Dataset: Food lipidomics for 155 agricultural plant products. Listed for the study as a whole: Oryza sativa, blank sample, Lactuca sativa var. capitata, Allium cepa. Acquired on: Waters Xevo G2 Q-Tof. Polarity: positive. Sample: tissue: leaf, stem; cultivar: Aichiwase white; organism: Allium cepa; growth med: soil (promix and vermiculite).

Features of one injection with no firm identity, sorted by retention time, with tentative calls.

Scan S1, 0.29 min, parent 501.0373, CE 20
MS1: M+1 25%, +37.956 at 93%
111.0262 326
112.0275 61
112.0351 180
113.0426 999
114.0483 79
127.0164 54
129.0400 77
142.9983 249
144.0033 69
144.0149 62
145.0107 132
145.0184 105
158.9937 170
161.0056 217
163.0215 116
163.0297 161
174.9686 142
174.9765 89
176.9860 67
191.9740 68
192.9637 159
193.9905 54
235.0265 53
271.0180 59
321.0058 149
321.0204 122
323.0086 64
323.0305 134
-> By mass alone: 142.9983 C5H3O5+.

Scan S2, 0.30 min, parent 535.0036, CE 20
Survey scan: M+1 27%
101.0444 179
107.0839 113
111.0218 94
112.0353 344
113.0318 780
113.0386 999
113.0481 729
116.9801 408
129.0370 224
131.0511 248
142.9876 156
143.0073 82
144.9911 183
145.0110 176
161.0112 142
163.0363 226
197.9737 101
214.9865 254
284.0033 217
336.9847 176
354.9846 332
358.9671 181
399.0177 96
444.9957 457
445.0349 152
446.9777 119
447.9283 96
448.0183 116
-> By mass alone: 113.0386 C9H5+.

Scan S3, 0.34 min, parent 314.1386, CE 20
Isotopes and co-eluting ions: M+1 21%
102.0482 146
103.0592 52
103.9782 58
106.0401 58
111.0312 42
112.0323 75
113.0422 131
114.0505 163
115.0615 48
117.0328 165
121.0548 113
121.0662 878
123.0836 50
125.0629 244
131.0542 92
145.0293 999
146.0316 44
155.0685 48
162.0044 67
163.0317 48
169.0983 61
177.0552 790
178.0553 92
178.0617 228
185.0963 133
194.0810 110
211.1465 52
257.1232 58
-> [M+H]+ of C18H19NO4; best candidate, uncertain: feruloyltyramine, COc1cc(C=CC(=O)NCCc2ccc(O)cc2)ccc1O.
Ranked candidates for C18H19NO4 [M+H]+: 0.58 feruloyltyramine, COc1cc(C=CC(=O)NCCc2ccc(O)cc2)ccc1O; 0.12 COc1cc(C=CC(=O)NCCc2cccc(O)c2)ccc1O; 0.06 COc1ccc(C=CC(=O)NCCc2ccc(O)cc2)cc1O; 0.24 other
Peaks: 117.0328: C8H5O+; 121.0662: C8H9O+; 145.0293: C9H5O2+; 177.0552: C10H9O3+; 185.0963: C13H13O+; 194.0810: C10H12NO3+; 211.1465: C16H19+

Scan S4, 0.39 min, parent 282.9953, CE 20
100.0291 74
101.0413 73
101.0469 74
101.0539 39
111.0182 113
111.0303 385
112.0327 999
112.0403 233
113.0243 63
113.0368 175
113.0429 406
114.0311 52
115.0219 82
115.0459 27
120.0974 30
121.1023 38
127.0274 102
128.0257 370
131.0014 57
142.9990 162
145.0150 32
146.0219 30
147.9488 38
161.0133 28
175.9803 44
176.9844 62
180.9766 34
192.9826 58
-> By mass alone: 111.0182 C4H3N2O2+.

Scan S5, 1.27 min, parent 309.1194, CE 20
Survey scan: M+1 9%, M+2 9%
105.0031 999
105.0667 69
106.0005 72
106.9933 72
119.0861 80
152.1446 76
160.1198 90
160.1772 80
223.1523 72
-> By mass alone: 119.0861 C9H11+.

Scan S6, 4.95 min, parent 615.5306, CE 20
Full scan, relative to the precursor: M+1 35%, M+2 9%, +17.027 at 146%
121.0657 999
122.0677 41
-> Best ion formula, uncertain: C40H71O4+. Another ion of the same compound would help confirm this.
Peaks: 121.0657: C8H9O+

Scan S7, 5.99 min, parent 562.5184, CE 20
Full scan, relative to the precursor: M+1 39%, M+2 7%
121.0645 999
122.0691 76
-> Ion C36H68NO3+, likely [M+NH4]+ of C36H64O3; structure open.
Ranked candidates for C36H64O3 [M+NH4]+: 0.41 Bongardol, CCCCCCCCCCCCCCCCCCCCCCCCCCCC(=O)OCCc1ccc(O)cc1; 0.59 other
Peaks: 121.0645: C8H9O+

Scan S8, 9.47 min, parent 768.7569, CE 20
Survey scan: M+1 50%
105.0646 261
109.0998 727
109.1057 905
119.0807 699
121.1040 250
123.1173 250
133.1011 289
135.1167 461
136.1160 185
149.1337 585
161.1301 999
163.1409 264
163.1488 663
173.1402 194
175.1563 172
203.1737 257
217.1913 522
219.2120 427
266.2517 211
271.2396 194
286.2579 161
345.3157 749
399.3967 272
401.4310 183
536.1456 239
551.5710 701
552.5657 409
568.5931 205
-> By mass alone: 163.1488 C12H19+, 149.1337 C11H17+, 135.1167 C10H15+, 133.1011 C10H13+, 123.1173 C9H15+, 119.0807 C4H11N2O2+, 105.0646 C3H9N2O2+.
